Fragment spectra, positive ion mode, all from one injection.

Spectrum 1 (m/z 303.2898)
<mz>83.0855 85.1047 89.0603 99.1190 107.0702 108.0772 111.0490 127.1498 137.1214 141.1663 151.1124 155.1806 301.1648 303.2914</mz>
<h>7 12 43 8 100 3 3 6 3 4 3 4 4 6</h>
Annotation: Best ion formula, uncertain: C18H39O3+. A better scan would help confirm this. Estimated probability 0.77. RT 7.2 min.
Structure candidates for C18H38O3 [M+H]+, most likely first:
2-(2-tetradecoxyethoxy)ethanol, CCCCCCCCCCCCCCOCCOCCO (10%)
2-methoxy-3-tetradecoxypropan-1-ol, CCCCCCCCCCCCCCOCC(CO)OC (6%)
2-(2-tetradecan-4-yloxyethoxy)ethanol, CCCCCCCCCCC(CCC)OCCOCCO (5%)
2-(2-tetradecan-7-yloxyethoxy)ethanol, CCCCCCCC(CCCCCC)OCCOCCO (3%)
2-[2-(8-ethyldodecan-6-yloxy)ethoxy]ethanol, CCCCCC(CC(CC)CCCC)OCCOCCO (3%)
none of these (73%)
Peak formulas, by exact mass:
m/z 83.0855 C6H11+
m/z 107.0702 C4H11O3+
m/z 303.2914 precursor

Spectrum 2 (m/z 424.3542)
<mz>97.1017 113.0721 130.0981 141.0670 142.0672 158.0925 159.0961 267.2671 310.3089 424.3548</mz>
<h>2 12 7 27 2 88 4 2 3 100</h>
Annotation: Best ion formula, uncertain: C24H46N3O3+. A better scan would help confirm this. Estimated probability 0.88. RT 7.2 min.
Peak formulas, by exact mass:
m/z 130.0981 C5H12N3O+
m/z 158.0925 C6H12N3O2+
m/z 424.3548 precursor

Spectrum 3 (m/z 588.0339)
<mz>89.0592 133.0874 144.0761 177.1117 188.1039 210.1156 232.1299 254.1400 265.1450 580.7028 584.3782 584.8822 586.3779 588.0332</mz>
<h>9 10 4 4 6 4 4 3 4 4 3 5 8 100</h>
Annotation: Small ions: 144.0761 C5H10N3O2+, 89.0592 C4H9O2+. Commonly read as 89.0592 (polyethylene glycol unit), though other structures fit. No formula scored well. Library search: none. RT 7.2 min.

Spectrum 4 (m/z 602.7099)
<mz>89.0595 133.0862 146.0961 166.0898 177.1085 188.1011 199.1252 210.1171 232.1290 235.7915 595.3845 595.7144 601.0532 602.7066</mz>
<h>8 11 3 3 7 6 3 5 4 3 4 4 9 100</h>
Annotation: Small ions: 146.0961 C10H12N+, 133.0862 C6H13O3+, 89.0595 C4H9O2+. Commonly read as 133.0862 (polyethylene glycol unit), 89.0595 (polyethylene glycol unit), though other structures fit. No formula scored well. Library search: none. RT 7.2 min.

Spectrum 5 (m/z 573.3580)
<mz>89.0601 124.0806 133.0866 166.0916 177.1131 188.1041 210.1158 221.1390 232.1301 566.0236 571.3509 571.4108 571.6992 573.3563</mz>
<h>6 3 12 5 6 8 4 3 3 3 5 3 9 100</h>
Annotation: Small ions: 89.0601 C4H9O2+. Commonly read as 89.0601 (polyethylene glycol unit), though other structures fit. No formula scored well. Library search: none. RT 7.2 min.

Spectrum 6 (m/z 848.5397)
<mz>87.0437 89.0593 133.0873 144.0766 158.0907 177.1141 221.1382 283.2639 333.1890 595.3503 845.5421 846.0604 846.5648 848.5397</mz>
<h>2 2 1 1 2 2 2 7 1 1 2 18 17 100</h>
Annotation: Small ions: 144.0766 C5H10N3O2+, 89.0593 C4H9O2+, 87.0437 C4H7O2+. No formula scored well. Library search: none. RT 7.2 min.

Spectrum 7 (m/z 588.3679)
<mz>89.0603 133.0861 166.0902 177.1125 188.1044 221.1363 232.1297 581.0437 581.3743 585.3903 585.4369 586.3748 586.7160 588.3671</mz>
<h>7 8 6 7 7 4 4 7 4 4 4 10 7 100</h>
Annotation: Small ions: 133.0861 C6H13O3+, 89.0603 C4H9O2+. Commonly read as 133.0861 (polyethylene glycol unit), 89.0603 (polyethylene glycol unit), though other structures fit. No formula scored well. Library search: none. RT 7.3 min.

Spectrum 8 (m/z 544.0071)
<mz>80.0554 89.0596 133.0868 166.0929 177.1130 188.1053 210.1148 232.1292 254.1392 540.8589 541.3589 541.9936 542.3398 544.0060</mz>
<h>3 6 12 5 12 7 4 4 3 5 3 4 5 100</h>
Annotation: Small ions: 89.0596 C4H9O2+. Commonly read as 89.0596 (polyethylene glycol unit), though other structures fit. No formula scored well. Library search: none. RT 7.3 min.

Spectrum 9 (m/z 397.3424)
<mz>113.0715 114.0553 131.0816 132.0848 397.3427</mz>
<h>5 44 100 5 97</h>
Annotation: C23H45N2O3+; most likely C23H44N2O3 as [M+H]+. No structure assigned. Estimated probability 0.79. RT 7.3 min.
Structure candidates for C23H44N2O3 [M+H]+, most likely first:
CCCCCCCCCCCCCCCCCC(=O)NCCN1CCOC1=O (in silico) (16%)
none of these (84%)
Peak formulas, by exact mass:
m/z 113.0715 C5H9N2O+
m/z 114.0553 C5H8NO2+
m/z 131.0816 C5H11N2O2+
m/z 397.3427 precursor

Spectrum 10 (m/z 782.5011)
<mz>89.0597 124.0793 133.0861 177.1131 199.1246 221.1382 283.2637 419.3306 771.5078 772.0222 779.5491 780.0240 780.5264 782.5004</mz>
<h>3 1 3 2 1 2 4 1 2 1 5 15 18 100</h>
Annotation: Small ions: 133.0861 C6H13O3+, 89.0597 C4H9O2+. Commonly read as 133.0861 (polyethylene glycol unit), 89.0597 (polyethylene glycol unit), though other structures fit. No formula scored well. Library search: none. RT 7.3 min.

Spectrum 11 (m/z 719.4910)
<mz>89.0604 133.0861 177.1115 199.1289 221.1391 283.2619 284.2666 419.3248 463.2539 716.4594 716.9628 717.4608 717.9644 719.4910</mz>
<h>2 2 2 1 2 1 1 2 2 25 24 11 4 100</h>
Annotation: Best ion formula, uncertain: C36H72NaO12+. RT 7.3 min.

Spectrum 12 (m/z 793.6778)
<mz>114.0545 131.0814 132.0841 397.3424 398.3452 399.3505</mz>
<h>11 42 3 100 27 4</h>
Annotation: Best ion formula, uncertain: C46H89N4O6+. Another ion of the same compound would help confirm this. Estimated probability 0.73. RT 7.3 min.
Peak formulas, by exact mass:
m/z 114.0545 C5H8NO2+
m/z 131.0814 C5H11N2O2+
m/z 397.3424 C23H45N2O3+

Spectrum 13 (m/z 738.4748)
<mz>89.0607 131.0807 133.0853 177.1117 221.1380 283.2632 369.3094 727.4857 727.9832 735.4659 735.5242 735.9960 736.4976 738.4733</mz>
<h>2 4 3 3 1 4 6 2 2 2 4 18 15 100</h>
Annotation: Small ions: 131.0807 C5H11N2O2+. No formula scored well. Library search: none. RT 7.3 min.

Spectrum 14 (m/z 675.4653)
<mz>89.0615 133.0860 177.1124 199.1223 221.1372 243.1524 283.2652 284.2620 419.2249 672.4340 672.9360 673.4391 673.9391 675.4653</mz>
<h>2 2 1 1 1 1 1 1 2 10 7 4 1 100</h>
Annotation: Best ion formula, uncertain: C34H68NaO11+. RT 7.3 min.

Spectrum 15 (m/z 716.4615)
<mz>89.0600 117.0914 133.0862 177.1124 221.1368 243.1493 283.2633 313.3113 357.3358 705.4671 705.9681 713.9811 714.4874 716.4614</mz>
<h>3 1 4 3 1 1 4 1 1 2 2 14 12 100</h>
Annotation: Best ion formula, uncertain: C34H70NO12S+. A better scan would help confirm this. RT 7.4 min.

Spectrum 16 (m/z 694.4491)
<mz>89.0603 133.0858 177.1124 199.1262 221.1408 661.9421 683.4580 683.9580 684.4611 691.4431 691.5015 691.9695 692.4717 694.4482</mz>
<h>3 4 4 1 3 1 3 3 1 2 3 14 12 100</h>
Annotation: Small ions: 133.0858 C6H13O3+. Commonly read as 133.0858 (polyethylene glycol unit), though other structures fit. No formula scored well. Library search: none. RT 7.4 min.

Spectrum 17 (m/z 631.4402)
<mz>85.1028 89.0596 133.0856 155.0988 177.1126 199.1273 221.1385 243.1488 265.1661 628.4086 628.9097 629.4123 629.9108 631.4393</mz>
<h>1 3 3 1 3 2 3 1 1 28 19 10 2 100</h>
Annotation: Best ion formula, uncertain: C32H64NaO10+. RT 7.4 min.

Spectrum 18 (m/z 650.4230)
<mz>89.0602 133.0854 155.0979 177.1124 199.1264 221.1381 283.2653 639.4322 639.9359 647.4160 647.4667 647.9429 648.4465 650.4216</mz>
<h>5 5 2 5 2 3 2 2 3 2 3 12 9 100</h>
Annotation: Small ions: 89.0602 C4H9O2+. Commonly read as 89.0602 (polyethylene glycol unit), though other structures fit. No formula scored well. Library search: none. RT 7.4 min.

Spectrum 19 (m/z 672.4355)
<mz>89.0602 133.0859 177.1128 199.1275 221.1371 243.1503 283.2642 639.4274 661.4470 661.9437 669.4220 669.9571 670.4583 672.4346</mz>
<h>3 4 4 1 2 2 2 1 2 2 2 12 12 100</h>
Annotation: Small ions: 133.0859 C6H13O3+, 89.0602 C4H9O2+. Commonly read as 133.0859 (polyethylene glycol unit), 89.0602 (polyethylene glycol unit), though other structures fit. No formula scored well. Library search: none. RT 7.4 min.

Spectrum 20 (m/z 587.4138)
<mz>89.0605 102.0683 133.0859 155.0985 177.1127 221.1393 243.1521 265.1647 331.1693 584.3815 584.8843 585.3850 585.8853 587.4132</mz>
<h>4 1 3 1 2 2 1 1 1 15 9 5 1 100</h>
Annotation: Best ion formula, uncertain: C30H60NaO9+. RT 7.4 min.

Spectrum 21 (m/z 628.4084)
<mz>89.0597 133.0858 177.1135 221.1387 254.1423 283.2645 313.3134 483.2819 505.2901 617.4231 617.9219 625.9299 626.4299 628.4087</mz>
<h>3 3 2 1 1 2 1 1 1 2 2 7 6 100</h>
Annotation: Best ion formula, uncertain: C30H62NO10S+. A better scan would help confirm this. RT 7.4 min.

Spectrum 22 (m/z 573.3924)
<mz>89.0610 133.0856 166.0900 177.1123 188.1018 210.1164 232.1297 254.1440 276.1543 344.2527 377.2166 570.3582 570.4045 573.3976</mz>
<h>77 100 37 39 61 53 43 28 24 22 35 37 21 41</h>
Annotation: Small ions: 133.0856 C6H13O3+. Commonly read as 133.0856 (polyethylene glycol unit), though other structures fit. No formula scored well. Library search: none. RT 7.5 min.

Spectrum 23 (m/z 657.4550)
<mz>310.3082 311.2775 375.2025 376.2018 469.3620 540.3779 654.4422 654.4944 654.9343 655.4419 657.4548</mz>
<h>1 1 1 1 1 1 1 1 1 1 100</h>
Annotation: Best ion formula, uncertain: C34H66NaO10+. A better scan would help confirm this. RT 7.5 min.

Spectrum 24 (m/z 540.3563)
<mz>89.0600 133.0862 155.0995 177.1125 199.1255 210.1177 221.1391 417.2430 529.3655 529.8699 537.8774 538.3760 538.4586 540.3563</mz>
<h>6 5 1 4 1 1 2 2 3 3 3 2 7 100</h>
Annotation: Small ions: 133.0862 C6H13O3+, 89.0600 C4H9O2+. Commonly read as 133.0862 (polyethylene glycol unit), 89.0600 (polyethylene glycol unit), though other structures fit. No formula scored well. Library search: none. RT 7.5 min.

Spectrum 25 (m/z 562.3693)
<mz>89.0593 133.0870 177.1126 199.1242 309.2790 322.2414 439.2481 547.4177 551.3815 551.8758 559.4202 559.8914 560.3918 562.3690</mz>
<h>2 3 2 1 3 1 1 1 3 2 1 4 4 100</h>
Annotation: Small ions: 89.0593 C4H9O2+. Commonly read as 89.0593 (polyethylene glycol unit), though other structures fit. No formula scored well. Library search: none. RT 7.5 min.

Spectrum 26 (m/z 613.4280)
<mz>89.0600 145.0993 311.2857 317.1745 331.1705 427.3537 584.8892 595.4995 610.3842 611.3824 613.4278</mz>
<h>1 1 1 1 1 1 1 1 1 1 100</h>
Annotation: Best ion formula, uncertain: C32H62NaO9+. A better scan would help confirm this. RT 7.5 min.

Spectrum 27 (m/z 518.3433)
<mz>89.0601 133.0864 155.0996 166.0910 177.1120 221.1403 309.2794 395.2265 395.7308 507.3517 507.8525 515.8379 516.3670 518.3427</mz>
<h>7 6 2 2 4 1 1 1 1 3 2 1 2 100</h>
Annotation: Small ions: 133.0864 C6H13O3+, 89.0601 C4H9O2+. Commonly read as 133.0864 (polyethylene glycol unit), 89.0601 (polyethylene glycol unit), though other structures fit. No formula scored well. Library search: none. RT 7.5 min.

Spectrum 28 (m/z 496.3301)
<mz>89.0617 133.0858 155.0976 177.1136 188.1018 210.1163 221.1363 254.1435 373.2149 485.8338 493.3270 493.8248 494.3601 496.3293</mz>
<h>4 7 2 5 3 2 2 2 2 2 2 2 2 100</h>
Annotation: Small ions: 133.0858 C6H13O3+. Commonly read as 133.0858 (polyethylene glycol unit), though other structures fit. No formula scored well. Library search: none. RT 7.5 min.

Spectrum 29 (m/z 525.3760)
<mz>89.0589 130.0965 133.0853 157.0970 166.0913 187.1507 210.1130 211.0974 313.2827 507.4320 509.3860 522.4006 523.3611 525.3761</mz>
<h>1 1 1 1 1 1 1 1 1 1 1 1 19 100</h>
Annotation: Best ion formula, uncertain: C28H54NaO7+. A better scan would help confirm this. RT 7.5 min.
